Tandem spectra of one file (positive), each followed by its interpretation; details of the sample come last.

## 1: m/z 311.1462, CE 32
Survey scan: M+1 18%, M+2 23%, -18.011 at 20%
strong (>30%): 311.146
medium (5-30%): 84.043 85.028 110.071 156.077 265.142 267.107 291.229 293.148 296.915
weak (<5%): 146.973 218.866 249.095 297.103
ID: Fragments with one fitting formula: 156.077 C6H10N3O2+, 110.071 C5H8N3+. Often a marker: 110.071 (histidine immonium); isomers are possible. No confident formula. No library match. It comes off at 545 s.

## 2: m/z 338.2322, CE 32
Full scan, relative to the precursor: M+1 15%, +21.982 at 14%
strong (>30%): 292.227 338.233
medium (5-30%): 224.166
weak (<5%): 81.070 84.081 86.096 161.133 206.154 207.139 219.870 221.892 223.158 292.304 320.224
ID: Likely formula C19H31NO4 ([M+H]+, ion C19H32NO4+). It comes off at 545 s.
Annotated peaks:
  m/z 338.233 precursor
  m/z 292.227 C18H30NO2+ (loss of CH2O2)
  m/z 207.139 C13H19O2+
  m/z 206.154 C13H20NO+
  m/z 161.133 C12H17+
  m/z 86.096 C5H12N+

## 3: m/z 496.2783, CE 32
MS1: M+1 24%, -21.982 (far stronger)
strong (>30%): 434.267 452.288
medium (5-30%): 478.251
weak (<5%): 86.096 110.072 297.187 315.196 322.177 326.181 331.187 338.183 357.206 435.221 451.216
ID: Best ion formula, uncertain: C26H39N3NaO5+. This ion alone may not settle the call. It comes off at 541 s.
Annotated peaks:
  m/z 452.288 C25H39N3NaO3+ (loss of CO2)

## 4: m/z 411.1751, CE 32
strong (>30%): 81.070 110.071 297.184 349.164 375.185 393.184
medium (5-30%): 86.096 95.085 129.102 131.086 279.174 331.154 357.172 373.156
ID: Fragments with one fitting formula: 131.086 C10H11+, 110.071 C5H8N3+, 95.085 C7H11+, 86.096 C5H12N+, 81.070 C6H9+. Often a marker: 110.071 (histidine immonium), 86.096 (leucine or isoleucine immonium); isomers are possible. No confident formula. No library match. The spectrum may be mixed. It comes off at 545 s.

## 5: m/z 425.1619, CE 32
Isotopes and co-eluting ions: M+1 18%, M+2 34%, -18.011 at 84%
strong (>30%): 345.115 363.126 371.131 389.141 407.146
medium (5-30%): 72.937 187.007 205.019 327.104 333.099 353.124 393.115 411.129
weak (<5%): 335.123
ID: Neutral losses: 2 H2O to 389.141, 3 H2O to 371.131. No confident formula. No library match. It comes off at 543 s.

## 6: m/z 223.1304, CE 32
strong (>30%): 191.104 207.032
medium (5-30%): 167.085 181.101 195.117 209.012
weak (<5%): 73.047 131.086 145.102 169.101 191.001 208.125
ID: Likely formula C11H20O3 ([M+Na]+, ion C11H20NaO3+). The spectrum may be mixed. It comes off at 541 s.
Annotated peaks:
  m/z 191.104 C10H16NaO2+ (loss of CH4O)

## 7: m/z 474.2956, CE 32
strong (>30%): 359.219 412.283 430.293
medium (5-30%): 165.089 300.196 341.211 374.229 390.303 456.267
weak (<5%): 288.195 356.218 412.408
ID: Best ion formula, uncertain: C26H40N3O5+. This scan alone may not settle the call. The spectrum may be mixed. It comes off at 543 s.

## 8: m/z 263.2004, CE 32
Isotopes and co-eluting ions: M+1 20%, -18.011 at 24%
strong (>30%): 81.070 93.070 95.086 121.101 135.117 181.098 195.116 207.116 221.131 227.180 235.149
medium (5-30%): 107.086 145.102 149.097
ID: Neutral losses: 2 H2O to 227.180. Fragments with one fitting formula: 149.097 C10H13O+, 135.117 C10H15+, 121.101 C9H13+, 107.086 C8H11+, 95.086 C7H11+, 93.070 C7H9+, 81.070 C6H9+. No confident formula. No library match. It comes off at 543 s.

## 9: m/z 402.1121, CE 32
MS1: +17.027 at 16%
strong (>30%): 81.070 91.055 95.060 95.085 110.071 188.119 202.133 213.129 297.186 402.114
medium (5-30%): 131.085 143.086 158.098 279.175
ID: Fragments with one fitting formula: 143.086 C11H11+, 131.085 C10H11+, 110.071 C5H8N3+, 95.085 C7H11+, 95.060 C5H7N2+, 91.055 C7H7+, 81.070 C6H9+. Often a marker: 110.071 (histidine immonium), 91.055 (benzyl or tropylium); isomers are possible. No confident formula. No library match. It comes off at 546 s.

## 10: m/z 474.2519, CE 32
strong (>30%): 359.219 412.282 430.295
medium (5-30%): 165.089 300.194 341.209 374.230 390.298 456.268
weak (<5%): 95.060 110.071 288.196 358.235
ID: Composition C23H40NO7S+; not identified further. This scan alone may not settle the call. The spectrum may be mixed. It comes off at 542 s.

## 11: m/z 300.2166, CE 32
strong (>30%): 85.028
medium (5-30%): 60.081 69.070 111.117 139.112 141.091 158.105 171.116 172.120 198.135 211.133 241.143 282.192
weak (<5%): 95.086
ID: Fragments with one fitting formula: 141.091 C8H13O2+, 139.112 C9H15O+, 111.117 C8H15+, 85.028 C4H5O2+, 69.070 C5H9+, 60.081 C3H10N+. Often a marker: 85.028 (the acylcarnitine marker); isomers are possible. Candidate ion formulas, none certain: C16H30NO4+, score 0.46. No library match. The spectrum may be mixed. It comes off at 545 s.

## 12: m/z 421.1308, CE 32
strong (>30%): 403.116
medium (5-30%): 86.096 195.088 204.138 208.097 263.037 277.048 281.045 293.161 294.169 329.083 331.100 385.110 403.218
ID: Fragments with one fitting formula: 86.096 C5H12N+. No confident formula. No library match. The spectrum may be mixed. It comes off at 544 s.

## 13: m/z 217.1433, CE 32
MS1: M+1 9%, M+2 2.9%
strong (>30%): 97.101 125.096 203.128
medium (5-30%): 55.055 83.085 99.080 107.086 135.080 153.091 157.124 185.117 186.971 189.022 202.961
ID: [M+H]+ of C11H20O4; best candidate, uncertain: Dimethyl azelate, COC(=O)CCCCCCCC(=O)OC. It comes off at 546 s.
Candidates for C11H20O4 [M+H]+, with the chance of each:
  60% Dimethyl azelate, COC(=O)CCCCCCCC(=O)OC
  4% 10-Methoxy-10-oxodecanoic acid, COC(=O)CCCCCCCCC(=O)O
  36% something else
Annotated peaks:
  m/z 203.128 C10H19O4+ (loss of CH2)
  m/z 185.117 C10H17O3+ (loss of CH4O)
  m/z 153.091 C9H13O2+ (loss of C2H8O2)
  m/z 135.080 C9H11O+ (loss of C2H10O3)
  m/z 125.096 C8H13O+ (loss of C3H8O3)
  m/z 107.086 C8H11+
  m/z 99.080 C6H11O+
  m/z 97.101 C7H13+
  m/z 83.085 C6H11+
  m/z 55.055 C4H7+

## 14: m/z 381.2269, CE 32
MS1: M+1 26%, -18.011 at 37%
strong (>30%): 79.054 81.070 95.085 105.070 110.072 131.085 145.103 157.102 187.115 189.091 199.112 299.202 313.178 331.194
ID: Best ion formula, uncertain: C21H33O6+. It comes off at 545 s.
Annotated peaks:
  m/z 299.202 C20H27O2+ (loss of CH6O4)
  m/z 199.112 C14H15O+
  m/z 189.091 C12H13O2+
  m/z 157.102 C12H13+
  m/z 131.085 C10H11+
  m/z 105.070 C8H9+
  m/z 95.085 C7H11+
  m/z 81.070 C6H9+
  m/z 79.054 C6H7+

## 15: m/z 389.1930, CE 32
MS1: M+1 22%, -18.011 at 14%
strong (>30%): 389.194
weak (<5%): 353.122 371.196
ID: Composition C20H30NaO6+; not identified further. This scan alone may not settle the call. It comes off at 542 s.

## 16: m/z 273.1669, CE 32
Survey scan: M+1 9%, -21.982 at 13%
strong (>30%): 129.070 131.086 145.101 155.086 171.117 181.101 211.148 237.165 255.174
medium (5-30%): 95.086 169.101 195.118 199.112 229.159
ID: Likely inorganic or metal-containing ion. This scan alone may not settle the call. It comes off at 540 s.

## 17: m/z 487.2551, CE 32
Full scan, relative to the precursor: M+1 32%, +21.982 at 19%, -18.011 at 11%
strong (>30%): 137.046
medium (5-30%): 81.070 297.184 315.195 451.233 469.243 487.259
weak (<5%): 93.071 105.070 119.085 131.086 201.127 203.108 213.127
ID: Likely formula C25H34N4O6 ([M+H]+, ion C25H35N4O6+). It comes off at 544 s.
Annotated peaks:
  m/z 487.259 precursor
  m/z 469.243 C25H33N4O5+ (loss of H2O)
  m/z 451.233 C25H31N4O4+ (loss of 2 H2O)
  m/z 315.195 C20H27O3+
  m/z 213.127 C15H17O+
  m/z 137.046 C5H5N4O+
  m/z 81.070 C6H9+

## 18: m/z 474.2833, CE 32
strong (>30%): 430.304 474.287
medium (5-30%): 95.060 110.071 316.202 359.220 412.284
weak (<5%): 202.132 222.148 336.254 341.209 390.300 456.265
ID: Fragments with one fitting formula: 110.071 C5H8N3+, 95.060 C5H7N2+. No confident formula. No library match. The spectrum may be mixed. It comes off at 541 s.

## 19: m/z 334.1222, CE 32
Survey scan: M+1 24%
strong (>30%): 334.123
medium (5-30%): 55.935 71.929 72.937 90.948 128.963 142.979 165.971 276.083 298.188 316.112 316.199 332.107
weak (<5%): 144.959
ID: Reads as iron adduct ion (FeC17H26O3+). It comes off at 542 s.

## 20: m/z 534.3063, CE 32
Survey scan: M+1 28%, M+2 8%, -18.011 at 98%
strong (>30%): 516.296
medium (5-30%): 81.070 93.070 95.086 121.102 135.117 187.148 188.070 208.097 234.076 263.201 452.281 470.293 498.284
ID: Likely formula C29H43NO8 ([M+H]+, ion C29H44NO8+). It comes off at 545 s.
Annotated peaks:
  m/z 516.296 C29H42NO7+ (loss of H2O)
  m/z 498.284 C29H40NO6+ (loss of 2 H2O)
  m/z 452.281 C28H38NO4+ (loss of CH6O4)
  m/z 263.201 C17H27O2+
  m/z 234.076 C12H12NO4+
  m/z 208.097 C11H14NO3+
  m/z 188.070 C11H10NO2+
  m/z 187.148 C14H19+
  m/z 135.117 C10H15+
  m/z 121.102 C9H13+
  m/z 95.086 C7H11+
  m/z 93.070 C7H9+
  m/z 81.070 C6H9+

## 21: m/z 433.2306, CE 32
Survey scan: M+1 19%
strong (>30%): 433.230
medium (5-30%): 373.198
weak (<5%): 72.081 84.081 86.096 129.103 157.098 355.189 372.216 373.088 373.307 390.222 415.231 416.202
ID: Fragments with one fitting formula: 86.096 C5H12N+, 72.081 C4H10N+. Candidate ion formulas, none certain: C21H34N2NaO6+, score 0.26; C18H33N4O8+, score 0.15. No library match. It comes off at 543 s.

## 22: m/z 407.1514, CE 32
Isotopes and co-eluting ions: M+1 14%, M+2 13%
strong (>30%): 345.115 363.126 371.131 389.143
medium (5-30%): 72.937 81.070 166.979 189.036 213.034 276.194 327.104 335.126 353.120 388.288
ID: Neutral losses: 2 H2O to 371.131, 3 H2O to 353.120. Fragments with one fitting formula: 81.070 C6H9+. Candidate ion formulas, none certain: C19H21F2N4O4+, score 0.28. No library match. It comes off at 542 s.

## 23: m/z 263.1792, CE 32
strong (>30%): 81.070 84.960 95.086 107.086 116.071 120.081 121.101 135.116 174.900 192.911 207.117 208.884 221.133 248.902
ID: Neutral losses: C3H6 to 221.133, C4H8 to 207.117. Fragments with one fitting formula: 121.101 C9H13+, 116.071 C5H10NO2+, 107.086 C8H11+, 81.070 C6H9+. No confident formula. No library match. The spectrum may be mixed. It comes off at 544 s.

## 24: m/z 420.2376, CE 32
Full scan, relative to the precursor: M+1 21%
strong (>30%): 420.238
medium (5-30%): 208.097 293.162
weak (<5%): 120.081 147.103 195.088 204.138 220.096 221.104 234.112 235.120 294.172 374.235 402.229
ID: Likely formula C23H33NO6 ([M+H]+, ion C23H34NO6+). It comes off at 542 s.
Annotated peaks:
  m/z 420.238 precursor
  m/z 402.229 C23H32NO5+ (loss of H2O)
  m/z 293.162 C16H23NO4+•
  m/z 235.120 C13H17NO3+•
  m/z 234.112 C13H16NO3+
  m/z 208.097 C11H14NO3+
  m/z 204.138 C13H18NO+
  m/z 195.088 C10H13NO3+•
  m/z 147.103 C7H15O3+
  m/z 120.081 C8H10N+

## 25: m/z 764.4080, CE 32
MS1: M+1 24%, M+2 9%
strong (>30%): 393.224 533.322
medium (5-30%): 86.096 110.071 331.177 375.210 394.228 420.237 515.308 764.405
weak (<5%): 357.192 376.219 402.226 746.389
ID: Fragments with one fitting formula: 110.071 C5H8N3+, 86.096 C5H12N+. No confident formula. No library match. It comes off at 541 s.

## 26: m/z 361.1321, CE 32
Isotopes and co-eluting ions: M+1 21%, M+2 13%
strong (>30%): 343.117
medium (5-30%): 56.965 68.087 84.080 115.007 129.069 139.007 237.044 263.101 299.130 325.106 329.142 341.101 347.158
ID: Likely metal adduct ion. It comes off at 541 s.

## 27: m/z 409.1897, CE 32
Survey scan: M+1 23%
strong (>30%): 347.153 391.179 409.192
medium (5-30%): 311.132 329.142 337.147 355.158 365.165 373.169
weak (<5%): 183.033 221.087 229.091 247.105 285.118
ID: Likely metal adduct ion. It comes off at 541 s.

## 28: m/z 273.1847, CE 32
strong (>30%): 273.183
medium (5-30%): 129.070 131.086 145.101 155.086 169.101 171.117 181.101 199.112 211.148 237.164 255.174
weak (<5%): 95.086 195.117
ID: Neutral losses: H2O to 255.174, 2 H2O to 237.164. Candidate ion formulas, none certain: C18H25O2+, score 0.97. Under C18H25O2+: assigned ions: 255.174 C18H23O+, 237.164 C18H21+, 211.148 C16H19+, 199.112 C14H15O+, 195.117 C15H15+, 171.117 C13H15+, 169.101 C13H13+, 155.086 C12H11+, 145.101 C11H13+, 131.086 C10H11+, 129.070 C10H9+, 95.086 C7H11+. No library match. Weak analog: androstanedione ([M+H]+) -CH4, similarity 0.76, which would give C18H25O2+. The spectrum may be mixed. It comes off at 541 s.

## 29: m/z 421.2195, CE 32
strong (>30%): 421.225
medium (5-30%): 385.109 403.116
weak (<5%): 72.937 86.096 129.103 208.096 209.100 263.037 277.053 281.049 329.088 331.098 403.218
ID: Fragments with one fitting formula: 129.103 C6H13N2O+, 86.096 C5H12N+. No confident formula. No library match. The spectrum may be mixed. It comes off at 544 s.

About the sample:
Organism: Homo sapiens
Acquired on: Thermo Q Exactive HF-X Orbitrap
Run details: clinical group: low semen quality; birth outcome: Not-live birth; material: seminal plasma; chromatography: Reversed phase; Acquity UPLC HSS T3 C18 (100 x 2.1mm, 1.8um); seminal quality: LSQ
Study: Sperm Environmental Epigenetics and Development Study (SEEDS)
